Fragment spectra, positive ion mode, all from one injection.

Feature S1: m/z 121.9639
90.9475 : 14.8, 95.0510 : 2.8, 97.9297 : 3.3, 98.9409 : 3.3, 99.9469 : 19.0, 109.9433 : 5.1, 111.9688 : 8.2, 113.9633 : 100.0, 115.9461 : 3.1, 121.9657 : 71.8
Reads as inorganic or metal-containing ion. Eluted at 6.9 min.

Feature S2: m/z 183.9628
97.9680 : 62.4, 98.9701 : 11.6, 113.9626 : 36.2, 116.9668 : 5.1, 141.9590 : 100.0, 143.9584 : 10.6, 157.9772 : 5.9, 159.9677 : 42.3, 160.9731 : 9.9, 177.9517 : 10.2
Reads as inorganic or metal-containing ion. Eluted at 7.0 min.

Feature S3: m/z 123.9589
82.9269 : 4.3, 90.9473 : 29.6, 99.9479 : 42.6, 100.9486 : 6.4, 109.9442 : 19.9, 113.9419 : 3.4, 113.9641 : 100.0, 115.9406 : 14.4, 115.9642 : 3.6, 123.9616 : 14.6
Reads as inorganic or metal-containing ion. Eluted at 5.9 min.

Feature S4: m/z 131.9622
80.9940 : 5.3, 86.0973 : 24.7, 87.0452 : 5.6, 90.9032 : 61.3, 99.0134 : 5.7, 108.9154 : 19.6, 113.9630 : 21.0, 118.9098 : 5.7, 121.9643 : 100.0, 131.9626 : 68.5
Reads as inorganic or metal-containing ion. Eluted at 6.4 min.

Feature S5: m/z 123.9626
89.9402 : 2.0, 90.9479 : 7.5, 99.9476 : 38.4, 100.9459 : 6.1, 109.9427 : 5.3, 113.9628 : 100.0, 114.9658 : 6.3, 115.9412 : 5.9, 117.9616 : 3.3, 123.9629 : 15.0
Reads as inorganic or metal-containing ion. Eluted at 6.0 min.

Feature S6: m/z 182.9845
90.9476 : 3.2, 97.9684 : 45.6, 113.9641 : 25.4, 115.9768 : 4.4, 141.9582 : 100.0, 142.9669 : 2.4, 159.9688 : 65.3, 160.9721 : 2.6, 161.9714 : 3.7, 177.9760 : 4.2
Reads as inorganic or metal-containing ion. Eluted at 6.3 min.

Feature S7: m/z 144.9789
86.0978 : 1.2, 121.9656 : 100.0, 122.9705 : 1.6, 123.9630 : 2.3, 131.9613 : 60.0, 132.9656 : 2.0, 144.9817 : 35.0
Reads as inorganic or metal-containing ion. Eluted at 6.6 min.

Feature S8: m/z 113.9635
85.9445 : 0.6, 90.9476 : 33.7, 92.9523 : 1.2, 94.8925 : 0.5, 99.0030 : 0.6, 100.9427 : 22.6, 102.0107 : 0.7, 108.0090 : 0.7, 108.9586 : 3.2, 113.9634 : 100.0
Reads as inorganic or metal-containing ion. Eluted at 6.2 min.

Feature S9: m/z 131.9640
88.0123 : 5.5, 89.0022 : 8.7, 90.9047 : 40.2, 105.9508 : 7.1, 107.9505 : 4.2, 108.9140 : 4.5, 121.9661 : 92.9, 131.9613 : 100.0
Reads as inorganic or metal-containing ion. Eluted at 7.0 min.

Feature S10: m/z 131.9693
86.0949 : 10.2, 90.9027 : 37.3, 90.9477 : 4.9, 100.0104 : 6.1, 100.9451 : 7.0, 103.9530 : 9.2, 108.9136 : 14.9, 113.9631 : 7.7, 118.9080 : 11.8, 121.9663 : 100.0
Reads as inorganic or metal-containing ion. Eluted at 6.4 min.

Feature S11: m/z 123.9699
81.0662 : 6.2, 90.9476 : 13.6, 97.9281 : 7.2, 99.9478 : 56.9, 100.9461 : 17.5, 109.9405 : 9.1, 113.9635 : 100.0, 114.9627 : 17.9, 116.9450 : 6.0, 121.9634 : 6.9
Reads as inorganic or metal-containing ion. Eluted at 6.9 min.

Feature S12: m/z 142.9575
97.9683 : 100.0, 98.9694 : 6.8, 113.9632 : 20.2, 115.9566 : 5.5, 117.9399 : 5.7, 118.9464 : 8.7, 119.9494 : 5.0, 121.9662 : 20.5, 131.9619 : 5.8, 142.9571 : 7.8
Reads as inorganic or metal-containing ion. Eluted at 6.3 min.

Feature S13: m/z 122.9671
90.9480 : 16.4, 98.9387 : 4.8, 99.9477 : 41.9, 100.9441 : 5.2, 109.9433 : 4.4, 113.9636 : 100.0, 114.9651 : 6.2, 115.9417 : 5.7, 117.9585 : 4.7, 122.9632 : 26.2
Reads as inorganic or metal-containing ion. Eluted at 6.5 min.

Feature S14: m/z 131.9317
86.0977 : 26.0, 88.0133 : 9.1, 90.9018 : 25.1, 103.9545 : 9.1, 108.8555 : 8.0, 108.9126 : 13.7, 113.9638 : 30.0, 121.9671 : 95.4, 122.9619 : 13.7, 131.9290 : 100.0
Reads as inorganic or metal-containing ion. Eluted at 6.6 min.

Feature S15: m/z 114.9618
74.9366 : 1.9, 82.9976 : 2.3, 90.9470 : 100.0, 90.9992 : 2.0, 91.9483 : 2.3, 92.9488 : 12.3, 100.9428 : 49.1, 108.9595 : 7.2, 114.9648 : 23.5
Reads as inorganic or metal-containing ion. Eluted at 6.0 min.

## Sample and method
Species named by the depositors: Homo sapiens
Instrument: maXis
Study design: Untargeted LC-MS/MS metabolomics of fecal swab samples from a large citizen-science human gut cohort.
Title: AmericanGut3K dataset
Tags: Fecal
MassIVE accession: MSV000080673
